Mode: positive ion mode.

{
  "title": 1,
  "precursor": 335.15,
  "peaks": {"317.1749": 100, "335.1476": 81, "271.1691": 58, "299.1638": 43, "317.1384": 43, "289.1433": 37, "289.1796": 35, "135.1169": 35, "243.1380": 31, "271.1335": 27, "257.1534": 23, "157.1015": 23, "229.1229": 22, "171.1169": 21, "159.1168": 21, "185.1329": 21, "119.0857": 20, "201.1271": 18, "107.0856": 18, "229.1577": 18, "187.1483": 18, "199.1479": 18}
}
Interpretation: Low-mass fragments fit 171.1169 C13H15+, 159.1168 C12H15+, 135.1169 C10H15+, 119.0857 C9H11+, 107.0856 C8H11+. Retention 6.9 min.

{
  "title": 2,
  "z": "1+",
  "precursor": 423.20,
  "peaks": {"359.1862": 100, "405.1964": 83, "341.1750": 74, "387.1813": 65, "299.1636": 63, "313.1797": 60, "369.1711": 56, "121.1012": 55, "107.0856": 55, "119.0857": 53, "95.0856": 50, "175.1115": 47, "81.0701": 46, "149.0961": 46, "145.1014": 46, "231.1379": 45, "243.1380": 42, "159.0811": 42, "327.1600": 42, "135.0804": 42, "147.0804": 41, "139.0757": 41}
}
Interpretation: Low-mass fragments fit 149.0961 C10H13O+, 139.0757 C8H11O2+, 135.0804 C9H11O+, 121.1012 C9H13+, 119.0857 C9H11+, 107.0856 C8H11+, 95.0856 C7H11+, 81.0701 C6H9+. Retention 6.9 min.

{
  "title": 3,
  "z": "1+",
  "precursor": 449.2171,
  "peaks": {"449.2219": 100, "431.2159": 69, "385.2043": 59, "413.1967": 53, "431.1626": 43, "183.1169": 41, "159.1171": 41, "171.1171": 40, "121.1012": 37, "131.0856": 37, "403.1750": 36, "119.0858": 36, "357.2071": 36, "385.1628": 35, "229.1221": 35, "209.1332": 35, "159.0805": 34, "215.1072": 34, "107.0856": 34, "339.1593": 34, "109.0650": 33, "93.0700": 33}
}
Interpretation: Low-mass fragments fit 171.1171 C13H15+, 159.1171 C12H15+, 131.0856 C10H11+, 121.1012 C9H13+, 119.0858 C9H11+, 109.0650 C7H9O+, 107.0856 C8H11+, 93.0700 C7H9+. Retention 6.9 min.

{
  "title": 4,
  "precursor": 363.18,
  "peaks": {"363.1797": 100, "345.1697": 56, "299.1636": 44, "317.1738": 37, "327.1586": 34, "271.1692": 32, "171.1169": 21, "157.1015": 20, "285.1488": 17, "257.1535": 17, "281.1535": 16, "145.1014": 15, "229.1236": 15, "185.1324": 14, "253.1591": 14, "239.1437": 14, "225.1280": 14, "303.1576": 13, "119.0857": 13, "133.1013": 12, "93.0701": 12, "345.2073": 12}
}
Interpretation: Low-mass fragments fit 171.1169 C13H15+, 133.1013 C10H13+, 119.0857 C9H11+, 93.0701 C7H9+. Retention 7.2 min.

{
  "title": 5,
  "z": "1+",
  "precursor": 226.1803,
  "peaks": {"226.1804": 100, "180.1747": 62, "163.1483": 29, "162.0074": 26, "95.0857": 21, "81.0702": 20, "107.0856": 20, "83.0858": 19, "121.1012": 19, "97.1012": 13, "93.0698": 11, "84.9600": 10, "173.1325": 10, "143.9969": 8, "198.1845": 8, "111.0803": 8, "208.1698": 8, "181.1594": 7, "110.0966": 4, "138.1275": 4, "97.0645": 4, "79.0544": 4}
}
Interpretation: Low-mass fragments fit 163.1483 C12H19+, 138.1275 C9H16N+, 121.1012 C9H13+, 111.0803 C7H11O+, 110.0966 C7H12N+, 107.0856 C8H11+, 97.1012 C7H13+, 97.0645 C6H9O+, 95.0857 C7H11+, 93.0698 C7H9+, 83.0858 C6H11+, 81.0702 C6H9+, 79.0544 C6H7+. Retention 7.3 min.

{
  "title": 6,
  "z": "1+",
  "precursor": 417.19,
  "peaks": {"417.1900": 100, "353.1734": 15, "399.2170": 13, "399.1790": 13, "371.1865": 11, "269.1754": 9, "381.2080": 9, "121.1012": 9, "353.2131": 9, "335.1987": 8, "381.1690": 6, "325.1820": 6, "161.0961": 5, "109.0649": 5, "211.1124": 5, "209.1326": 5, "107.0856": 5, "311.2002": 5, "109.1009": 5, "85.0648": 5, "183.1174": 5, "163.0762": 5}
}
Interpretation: Low-mass fragments fit 121.1012 C9H13+, 109.1009 C8H13+, 109.0649 C7H9O+, 107.0856 C8H11+, 85.0648 C5H9O+. Retention 7.5 min.

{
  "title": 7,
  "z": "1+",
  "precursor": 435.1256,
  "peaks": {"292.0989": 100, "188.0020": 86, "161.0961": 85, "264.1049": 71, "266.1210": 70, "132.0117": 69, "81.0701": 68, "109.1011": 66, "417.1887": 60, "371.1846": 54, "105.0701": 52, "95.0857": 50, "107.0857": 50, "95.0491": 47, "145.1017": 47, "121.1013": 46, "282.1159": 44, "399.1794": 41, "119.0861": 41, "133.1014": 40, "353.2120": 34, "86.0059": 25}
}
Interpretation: Low-mass fragments fit 133.1014 C10H13+, 121.1013 C9H13+, 119.0861 C9H11+, 109.1011 C8H13+, 107.0857 C8H11+, 105.0701 C8H9+, 95.0857 C7H11+, 95.0491 C6H7O+, 81.0701 C6H9+. Retention 7.6 min.

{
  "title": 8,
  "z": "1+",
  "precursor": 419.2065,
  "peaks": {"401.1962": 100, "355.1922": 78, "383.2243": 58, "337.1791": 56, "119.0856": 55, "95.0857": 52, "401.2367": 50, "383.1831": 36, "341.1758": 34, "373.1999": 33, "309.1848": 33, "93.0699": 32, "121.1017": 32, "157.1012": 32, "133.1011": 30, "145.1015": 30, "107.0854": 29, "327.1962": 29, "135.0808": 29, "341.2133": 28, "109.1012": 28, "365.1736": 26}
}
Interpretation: Low-mass fragments fit 135.0808 C9H11O+, 133.1011 C10H13+, 121.1017 C9H13+, 119.0856 C9H11+, 109.1012 C8H13+, 107.0854 C8H11+, 95.0857 C7H11+, 93.0699 C7H9+. Retention 7.9 min.

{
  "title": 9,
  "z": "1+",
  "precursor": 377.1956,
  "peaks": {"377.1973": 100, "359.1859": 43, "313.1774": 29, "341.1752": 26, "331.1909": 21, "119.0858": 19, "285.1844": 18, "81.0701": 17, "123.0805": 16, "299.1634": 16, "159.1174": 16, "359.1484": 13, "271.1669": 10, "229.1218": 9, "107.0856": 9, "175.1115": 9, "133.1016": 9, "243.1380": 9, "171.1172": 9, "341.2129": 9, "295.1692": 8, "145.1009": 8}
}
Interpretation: Low-mass fragments fit 171.1172 C13H15+, 159.1174 C12H15+, 133.1016 C10H13+, 123.0805 C8H11O+, 119.0858 C9H11+, 107.0856 C8H11+, 81.0701 C6H9+. Retention 8.1 min.

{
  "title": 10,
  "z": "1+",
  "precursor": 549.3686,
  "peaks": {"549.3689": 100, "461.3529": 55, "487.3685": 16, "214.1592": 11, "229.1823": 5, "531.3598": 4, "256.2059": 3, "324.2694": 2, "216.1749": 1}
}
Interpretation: Not annotated. Retention 8.6 min.

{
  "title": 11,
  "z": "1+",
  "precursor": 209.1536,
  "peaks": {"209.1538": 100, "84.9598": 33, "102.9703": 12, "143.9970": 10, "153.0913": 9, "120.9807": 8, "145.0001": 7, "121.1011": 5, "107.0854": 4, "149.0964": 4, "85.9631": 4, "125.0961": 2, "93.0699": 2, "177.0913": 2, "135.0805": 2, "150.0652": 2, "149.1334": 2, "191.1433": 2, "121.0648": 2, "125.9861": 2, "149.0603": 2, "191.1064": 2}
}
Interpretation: Low-mass fragments fit 153.0913 C9H13O2+, 149.0964 C10H13O+, 135.0805 C9H11O+, 125.0961 C8H13O+, 121.1011 C9H13+, 121.0648 C8H9O+, 107.0854 C8H11+, 93.0699 C7H9+. Retention 8.7 min.

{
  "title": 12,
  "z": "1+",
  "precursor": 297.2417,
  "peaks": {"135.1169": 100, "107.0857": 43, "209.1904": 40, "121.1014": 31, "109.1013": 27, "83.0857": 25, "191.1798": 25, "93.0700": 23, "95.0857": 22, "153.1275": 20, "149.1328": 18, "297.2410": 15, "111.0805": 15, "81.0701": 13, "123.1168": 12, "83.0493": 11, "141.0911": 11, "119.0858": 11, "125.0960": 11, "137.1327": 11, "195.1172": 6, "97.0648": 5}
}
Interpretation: Low-mass fragments fit 153.1275 C10H17O+, 149.1328 C11H17+, 141.0911 C8H13O2+, 137.1327 C10H17+, 135.1169 C10H15+, 125.0960 C8H13O+, 123.1168 C9H15+, 121.1014 C9H13+, 111.0805 C7H11O+, 109.1013 C8H13+, 107.0857 C8H11+, 95.0857 C7H11+, 93.0700 C7H9+, 83.0857 C6H11+, 83.0493 C5H7O+, 81.0701 C6H9+. Retention 9.6 min.

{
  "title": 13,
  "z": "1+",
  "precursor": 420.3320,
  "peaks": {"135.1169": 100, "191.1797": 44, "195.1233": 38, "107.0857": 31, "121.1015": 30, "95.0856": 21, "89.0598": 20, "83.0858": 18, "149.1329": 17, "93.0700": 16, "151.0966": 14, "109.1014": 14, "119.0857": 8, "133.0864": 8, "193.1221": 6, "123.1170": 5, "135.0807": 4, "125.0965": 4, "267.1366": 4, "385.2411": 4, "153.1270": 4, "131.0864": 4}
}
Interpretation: Low-mass fragments fit 151.0966 C6H15O4+, 149.1329 C11H17+, 135.1169 C10H15+, 133.0864 C6H13O3+, 121.1015 C9H13+, 119.0857 C9H11+, 109.1014 C8H13+, 107.0857 C8H11+, 95.0856 C7H11+, 93.0700 C7H9+, 89.0598 C4H9O2+, 83.0858 C6H11+. Possible markers: 89.0598 (polyethylene glycol unit). Retention 9.7 min.

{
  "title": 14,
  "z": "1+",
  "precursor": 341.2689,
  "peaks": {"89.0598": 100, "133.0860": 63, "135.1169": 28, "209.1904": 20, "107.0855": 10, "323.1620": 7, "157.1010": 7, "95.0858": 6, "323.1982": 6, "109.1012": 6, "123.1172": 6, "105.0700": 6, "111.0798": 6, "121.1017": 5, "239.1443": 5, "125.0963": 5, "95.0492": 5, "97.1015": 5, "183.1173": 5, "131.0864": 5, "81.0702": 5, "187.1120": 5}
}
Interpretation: Low-mass fragments fit 135.1169 C10H15+, 133.0860 C6H13O3+, 125.0963 C8H13O+, 123.1172 C9H15+, 121.1017 C9H13+, 109.1012 C8H13+, 107.0855 C8H11+, 105.0700 C8H9+, 97.1015 C7H13+, 95.0858 C7H11+, 95.0492 C6H7O+, 89.0598 C4H9O2+, 81.0702 C6H9+. Possible markers: 133.0860 (polyethylene glycol unit), 89.0598 (polyethylene glycol unit). Retention 9.7 min.

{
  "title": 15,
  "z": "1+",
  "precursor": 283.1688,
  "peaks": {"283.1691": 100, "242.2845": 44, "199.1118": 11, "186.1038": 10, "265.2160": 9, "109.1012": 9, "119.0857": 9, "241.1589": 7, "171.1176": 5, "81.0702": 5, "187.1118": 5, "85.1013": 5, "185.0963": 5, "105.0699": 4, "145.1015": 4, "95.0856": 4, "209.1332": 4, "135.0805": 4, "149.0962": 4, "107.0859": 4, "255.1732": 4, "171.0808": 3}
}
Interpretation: Low-mass fragments fit 149.0962 C10H13O+, 135.0805 C9H11O+, 119.0857 C9H11+, 109.1012 C8H13+, 107.0859 C8H11+, 105.0699 C8H9+, 95.0856 C7H11+, 85.1013 C6H13+, 81.0702 C6H9+. Retention 9.7 min.

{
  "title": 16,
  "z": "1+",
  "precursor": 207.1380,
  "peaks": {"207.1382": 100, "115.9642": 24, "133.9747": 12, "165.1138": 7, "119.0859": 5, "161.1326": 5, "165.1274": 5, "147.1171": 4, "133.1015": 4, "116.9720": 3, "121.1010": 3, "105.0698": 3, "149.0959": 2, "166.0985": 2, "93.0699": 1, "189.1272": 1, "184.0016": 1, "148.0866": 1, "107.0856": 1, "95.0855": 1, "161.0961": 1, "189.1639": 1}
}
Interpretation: Low-mass fragments fit 165.1274 C11H17O+, 161.1326 C12H17+, 149.0959 C10H13O+, 148.0866 C8H10N3+, 147.1171 C11H15+, 133.1015 C10H13+, 121.1010 C9H13+, 119.0859 C9H11+, 107.0856 C8H11+, 105.0698 C8H9+, 95.0855 C7H11+, 93.0699 C7H9+. Retention 9.7 min.

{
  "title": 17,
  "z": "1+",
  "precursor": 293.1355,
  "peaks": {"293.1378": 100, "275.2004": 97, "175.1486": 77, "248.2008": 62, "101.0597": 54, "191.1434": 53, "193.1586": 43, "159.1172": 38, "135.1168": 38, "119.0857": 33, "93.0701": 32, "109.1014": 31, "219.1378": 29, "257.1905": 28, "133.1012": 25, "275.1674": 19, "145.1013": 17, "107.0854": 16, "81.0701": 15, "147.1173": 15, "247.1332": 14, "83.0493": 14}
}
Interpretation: Low-mass fragments fit 147.1173 C11H15+, 135.1168 C10H15+, 133.1012 C10H13+, 119.0857 C9H11+, 109.1014 C8H13+, 107.0854 C8H11+, 101.0597 C5H9O2+, 93.0701 C7H9+, 83.0493 C5H7O+, 81.0701 C6H9+. Retention 10.0 min.

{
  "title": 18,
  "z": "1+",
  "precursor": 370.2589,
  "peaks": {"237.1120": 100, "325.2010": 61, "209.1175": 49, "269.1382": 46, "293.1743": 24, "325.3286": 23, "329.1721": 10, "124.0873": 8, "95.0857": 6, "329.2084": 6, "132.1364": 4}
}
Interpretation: Low-mass fragments fit 124.0873 C6H10N3+, 95.0857 C7H11+. Retention 10.1 min.

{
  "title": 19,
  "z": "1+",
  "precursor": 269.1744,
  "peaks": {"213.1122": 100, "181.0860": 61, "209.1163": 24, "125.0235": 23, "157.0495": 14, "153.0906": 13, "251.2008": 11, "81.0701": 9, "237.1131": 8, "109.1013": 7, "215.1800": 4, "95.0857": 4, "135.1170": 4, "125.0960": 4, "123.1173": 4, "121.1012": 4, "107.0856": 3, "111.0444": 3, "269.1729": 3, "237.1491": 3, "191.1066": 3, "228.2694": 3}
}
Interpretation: Low-mass fragments fit 157.0495 C7H9O4+, 125.0235 C6H5O3+, 109.1013 C8H13+, 81.0701 C6H9+. Retention 10.1 min.

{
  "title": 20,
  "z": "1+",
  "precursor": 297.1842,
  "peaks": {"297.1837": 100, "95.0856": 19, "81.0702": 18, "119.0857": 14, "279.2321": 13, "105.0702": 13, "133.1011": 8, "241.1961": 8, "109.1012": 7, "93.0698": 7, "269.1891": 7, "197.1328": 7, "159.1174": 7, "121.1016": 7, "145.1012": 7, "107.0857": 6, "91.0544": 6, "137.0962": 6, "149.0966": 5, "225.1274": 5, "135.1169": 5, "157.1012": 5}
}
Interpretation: Low-mass fragments fit 159.1174 C12H15+, 149.0966 C10H13O+, 137.0962 C9H13O+, 135.1169 C10H15+, 133.1011 C10H13+, 121.1016 C9H13+, 119.0857 C9H11+, 109.1012 C8H13+, 107.0857 C8H11+, 105.0702 C8H9+, 95.0856 C7H11+, 93.0698 C7H9+, 91.0544 C7H7+, 81.0702 C6H9+. Possible markers: 91.0544 (benzyl or tropylium). Retention 10.2 min.

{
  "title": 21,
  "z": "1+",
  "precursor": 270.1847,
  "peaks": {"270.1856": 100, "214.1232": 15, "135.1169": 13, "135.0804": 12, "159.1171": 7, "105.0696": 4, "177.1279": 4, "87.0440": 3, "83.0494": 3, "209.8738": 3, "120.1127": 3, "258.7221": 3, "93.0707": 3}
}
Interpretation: Low-mass fragments fit 159.1171 C12H15+, 135.1169 C10H15+, 135.0804 C9H11O+, 120.1127 C4H14N3O+, 105.0696 C8H9+, 83.0494 C5H7O+. Retention 10.2 min.

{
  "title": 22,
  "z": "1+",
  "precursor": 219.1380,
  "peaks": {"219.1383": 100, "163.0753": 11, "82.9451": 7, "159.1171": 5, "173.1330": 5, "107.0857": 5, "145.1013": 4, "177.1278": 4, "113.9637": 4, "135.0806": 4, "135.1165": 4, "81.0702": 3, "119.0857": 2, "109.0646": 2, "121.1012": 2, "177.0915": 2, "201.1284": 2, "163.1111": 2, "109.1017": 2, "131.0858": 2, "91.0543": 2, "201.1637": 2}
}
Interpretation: Low-mass fragments fit 173.1330 C13H17+, 159.1171 C12H15+, 135.1165 C10H15+, 135.0806 C9H11O+, 131.0858 C10H11+, 121.1012 C9H13+, 119.0857 C9H11+, 109.1017 C8H13+, 109.0646 C7H9O+, 107.0857 C8H11+, 91.0543 C7H7+, 81.0702 C6H9+. Retention 10.2 min.

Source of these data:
Source given for the study: environmental samples
Mass spectrometer: Q Exactive
Material: seawater dissolved organic matter
Latitude and longitude as deposited: 34.85 N, 121.51 W
Method: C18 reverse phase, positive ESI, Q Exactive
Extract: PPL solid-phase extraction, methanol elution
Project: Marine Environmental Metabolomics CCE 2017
